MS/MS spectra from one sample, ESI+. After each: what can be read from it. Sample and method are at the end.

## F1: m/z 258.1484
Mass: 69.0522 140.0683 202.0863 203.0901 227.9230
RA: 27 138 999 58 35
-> Ion C16H20NO2+, likely [M+H]+ of C16H19NO2; structure open. Elutes at 6.0 min.
Annotated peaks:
  202.0863 C12H12NO2+ (C4H8 lost)

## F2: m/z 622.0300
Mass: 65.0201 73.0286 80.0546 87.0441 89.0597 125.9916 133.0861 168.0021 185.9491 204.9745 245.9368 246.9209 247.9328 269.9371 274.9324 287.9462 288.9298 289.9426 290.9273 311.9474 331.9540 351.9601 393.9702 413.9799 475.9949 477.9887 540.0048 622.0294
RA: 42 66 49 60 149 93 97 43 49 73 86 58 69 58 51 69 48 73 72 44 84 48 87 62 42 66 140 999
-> Fragments with one fitting formula: 133.0861 C6H13O3+, 89.0597 C4H9O2+, 87.0441 C4H7O2+, 73.0286 C3H5O2+. Commonly read as 133.0861 (polyethylene glycol unit), 89.0597 (polyethylene glycol unit), though other structures fit. Elutes at 6.0 min.

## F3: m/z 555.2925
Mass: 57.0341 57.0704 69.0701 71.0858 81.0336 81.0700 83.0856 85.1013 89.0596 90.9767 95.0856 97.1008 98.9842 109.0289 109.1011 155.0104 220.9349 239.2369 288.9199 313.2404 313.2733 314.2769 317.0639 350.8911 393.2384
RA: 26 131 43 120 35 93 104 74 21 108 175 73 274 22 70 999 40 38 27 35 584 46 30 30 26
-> Likely the lipid LPI 16:0 (C25H49O12P, [M+H-H2O]+). Elutes at 6.1 min.
Annotated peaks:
  57.0704 C4H9+
  69.0701 C5H9+
  71.0858 C5H11+
  81.0700 C6H9+
  83.0856 C6H11+
  85.1013 C6H13+
  95.0856 C7H11+
  97.1008 C7H13+
  98.9842 H4O4P+
  109.1011 C8H13+
  155.0104 C3H8O5P+
  313.2733 C19H37O3+

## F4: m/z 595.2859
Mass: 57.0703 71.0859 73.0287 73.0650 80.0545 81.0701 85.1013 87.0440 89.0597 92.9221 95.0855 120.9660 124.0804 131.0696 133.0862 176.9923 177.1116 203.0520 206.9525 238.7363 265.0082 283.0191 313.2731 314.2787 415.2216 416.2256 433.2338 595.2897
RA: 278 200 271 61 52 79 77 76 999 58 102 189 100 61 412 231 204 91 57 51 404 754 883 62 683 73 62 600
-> Losses from the precursor: C6H12O6 to 415.2216. Fragments with one fitting formula: 133.0862 C6H13O3+, 95.0855 C7H11+, 89.0597 C4H9O2+, 87.0440 C4H7O2+, 85.1013 C6H13+, 81.0701 C6H9+, 73.0650 C4H9O+, 73.0287 C3H5O2+, 71.0859 C5H11+, 57.0703 C4H9+. Commonly read as 133.0862 (polyethylene glycol unit), 89.0597 (polyethylene glycol unit), though other structures fit. Tentative formulas, best first: C25H49NaO12P+ 0.36. Elutes at 6.1 min.

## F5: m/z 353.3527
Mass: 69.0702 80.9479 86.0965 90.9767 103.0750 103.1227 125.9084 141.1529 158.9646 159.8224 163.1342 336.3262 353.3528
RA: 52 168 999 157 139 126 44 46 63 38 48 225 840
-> Ion C22H45N2O+, likely [M+H]+ of C22H44N2O; structure open. Elutes at 6.1 min.
Annotated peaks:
  69.0702 C5H9+
  86.0965 C5H12N+
  103.1227 C5H15N2+
  336.3262 C22H42NO+ (NH3 lost)
  353.3528 C22H45N2O+ precursor

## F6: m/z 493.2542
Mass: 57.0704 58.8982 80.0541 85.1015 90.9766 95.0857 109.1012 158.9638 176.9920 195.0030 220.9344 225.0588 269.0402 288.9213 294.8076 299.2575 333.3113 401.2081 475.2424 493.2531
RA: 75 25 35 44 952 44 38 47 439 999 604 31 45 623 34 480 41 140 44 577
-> Tentative composition C21H43NaO9P+. This ion alone may not settle the call. Elutes at 6.1 min.

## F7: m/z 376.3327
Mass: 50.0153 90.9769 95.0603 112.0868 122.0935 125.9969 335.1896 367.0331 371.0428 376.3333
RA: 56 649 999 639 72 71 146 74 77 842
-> Ion C23H42N3O+, likely [M+H]+ of C23H41N3O; structure open. Likely class: Fatty Acyls. A better scan would help confirm this. Elutes at 6.3 min.
Annotated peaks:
  95.0603 C5H7N2+
  112.0868 C5H10N3+
  376.3333 C23H42N3O+ precursor

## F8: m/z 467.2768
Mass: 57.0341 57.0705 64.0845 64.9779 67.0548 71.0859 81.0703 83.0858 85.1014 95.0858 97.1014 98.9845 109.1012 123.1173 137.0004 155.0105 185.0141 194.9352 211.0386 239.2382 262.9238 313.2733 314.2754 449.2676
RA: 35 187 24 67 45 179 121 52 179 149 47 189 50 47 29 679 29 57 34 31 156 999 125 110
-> Tentative composition C22H44O8P+. Likely class: Glycerophospholipids. Elutes at 6.4 min.
Annotated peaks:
  57.0705 C4H9+
  67.0548 C5H7+
  71.0859 C5H11+
  81.0703 C6H9+
  83.0858 C6H11+
  85.1014 C6H13+
  95.0858 C7H11+
  97.1014 C7H13+
  98.9845 H4O4P+
  109.1012 C8H13+
  123.1173 C9H15+
  155.0105 C3H8O5P+
  313.2733 C19H37O3+
  449.2676 C22H42O7P+ (H2O lost)

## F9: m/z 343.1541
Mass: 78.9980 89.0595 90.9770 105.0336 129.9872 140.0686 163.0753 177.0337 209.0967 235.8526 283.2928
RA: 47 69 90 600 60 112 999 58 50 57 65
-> Tentatively Di(propylene glycol) dibenzoate, CC(COCC(C)OC(=O)c1ccccc1)OC(=O)c1ccccc1 (C20H22O5, [M+H]+). Likely class: Benzene and substituted derivatives. Elutes at 6.4 min.
Ranked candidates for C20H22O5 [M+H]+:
  Di(propylene glycol) dibenzoate, CC(COCC(C)OC(=O)c1ccccc1)OC(=O)c1ccccc1, p=0.58
  2-(2-benzoyloxypropoxy)propyl benzoate, CC(COC(=O)c1ccccc1)OCC(C)OC(=O)c1ccccc1, p=0.11
  3-(3-benzoyloxypropoxy)propyl benzoate, O=C(OCCCOCCCOC(=O)c1ccccc1)c1ccccc1, p=0.10
  2-(1-benzoyloxypropan-2-yloxy)propyl benzoate, CC(COC(=O)c1ccccc1)OC(C)COC(=O)c1ccccc1, p=0.09
  none of these, p=0.12
Annotated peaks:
  105.0336 C7H5O+
  163.0753 C10H11O2+
  209.0967 C15H13O+

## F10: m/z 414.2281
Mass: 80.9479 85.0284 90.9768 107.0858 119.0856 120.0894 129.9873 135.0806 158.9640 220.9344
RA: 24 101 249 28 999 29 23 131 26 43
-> Ion C24H32NO5+, likely [M+NH4]+ of C24H28O5; structure open. Elutes at 6.5 min.
Annotated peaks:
  85.0284 C4H5O2+
  119.0856 C9H11+
  135.0806 C9H11O+

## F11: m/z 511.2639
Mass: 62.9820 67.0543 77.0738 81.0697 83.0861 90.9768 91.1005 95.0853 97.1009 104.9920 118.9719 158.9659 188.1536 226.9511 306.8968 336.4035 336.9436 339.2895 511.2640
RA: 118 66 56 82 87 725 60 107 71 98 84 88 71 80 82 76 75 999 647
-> Fragments with one fitting formula: 97.1009 C7H13+, 95.0853 C7H11+, 83.0861 C6H11+, 81.0697 C6H9+, 67.0543 C5H7+. Elutes at 6.5 min.

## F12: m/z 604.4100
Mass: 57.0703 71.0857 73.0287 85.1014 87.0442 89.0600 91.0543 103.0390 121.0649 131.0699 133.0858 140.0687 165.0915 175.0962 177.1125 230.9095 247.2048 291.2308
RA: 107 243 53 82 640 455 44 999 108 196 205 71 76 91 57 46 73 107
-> Fragments with one fitting formula: 165.0915 C10H13O2+, 133.0858 C6H13O3+, 131.0699 C6H11O3+, 121.0649 C8H9O+, 103.0390 C4H7O3+, 89.0600 C4H9O2+, 87.0442 C4H7O2+, 85.1014 C6H13+, 73.0287 C3H5O2+, 71.0857 C5H11+, 57.0703 C4H9+. Commonly read as 133.0858 (polyethylene glycol unit), 89.0600 (polyethylene glycol unit), though other structures fit. Elutes at 6.7 min.

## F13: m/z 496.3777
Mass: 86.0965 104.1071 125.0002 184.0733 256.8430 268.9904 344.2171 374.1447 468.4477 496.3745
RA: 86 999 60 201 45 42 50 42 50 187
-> Likely the lipid LPC O-17:0 (C25H54NO6P, [M+H]+). Elutes at 6.8 min.
Annotated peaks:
  86.0965 C5H12N+
  104.1071 C5H14NO+
  125.0002 C2H6O4P+
  184.0733 C5H15NO4P+
  496.3745 C25H55NO6P+ precursor

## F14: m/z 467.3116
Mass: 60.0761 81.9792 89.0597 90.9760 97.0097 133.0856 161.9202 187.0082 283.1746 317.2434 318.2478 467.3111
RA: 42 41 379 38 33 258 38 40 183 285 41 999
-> Fragments with one fitting formula: 133.0856 C6H13O3+, 89.0597 C4H9O2+. Commonly read as 133.0856 (polyethylene glycol unit), 89.0597 (polyethylene glycol unit), though other structures fit. Tentative formulas, best first: C25H43N2O6+ 0.21. Elutes at 6.8 min.

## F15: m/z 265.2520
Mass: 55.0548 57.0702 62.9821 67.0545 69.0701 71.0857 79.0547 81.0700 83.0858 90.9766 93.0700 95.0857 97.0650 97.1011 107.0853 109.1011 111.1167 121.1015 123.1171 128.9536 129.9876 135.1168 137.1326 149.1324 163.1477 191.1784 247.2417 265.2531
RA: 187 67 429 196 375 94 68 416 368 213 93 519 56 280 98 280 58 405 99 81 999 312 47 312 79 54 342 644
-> Tentative composition C18H33O+. Likely class: Fatty Acyls. Elutes at 6.9 min.
Annotated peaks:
  55.0548 C4H7+
  57.0702 C4H9+
  67.0545 C5H7+
  69.0701 C5H9+
  71.0857 C5H11+
  79.0547 C6H7+
  81.0700 C6H9+
  83.0858 C6H11+
  93.0700 C7H9+
  95.0857 C7H11+
  97.0650 C6H9O+
  97.1011 C7H13+
  107.0853 C8H11+
  109.1011 C8H13+
  111.1167 C8H15+
  121.1015 C9H13+
  123.1171 C9H15+
  135.1168 C10H15+
  137.1326 C10H17+
  149.1324 C11H17+
  163.1477 C12H19+
  247.2417 C18H31+ (H2O lost)
  265.2531 C18H33O+ precursor

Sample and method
Species: Homo sapiens
Instrument: Q Exactive
Preparation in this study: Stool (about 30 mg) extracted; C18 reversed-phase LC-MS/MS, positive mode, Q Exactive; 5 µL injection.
This injection: clinical group: inflammatory bowel disease; method: C18 reversed-phase, positive mode, Q Exactive; material: feces
Title: SEED - Hyperbaric
Tags: stool
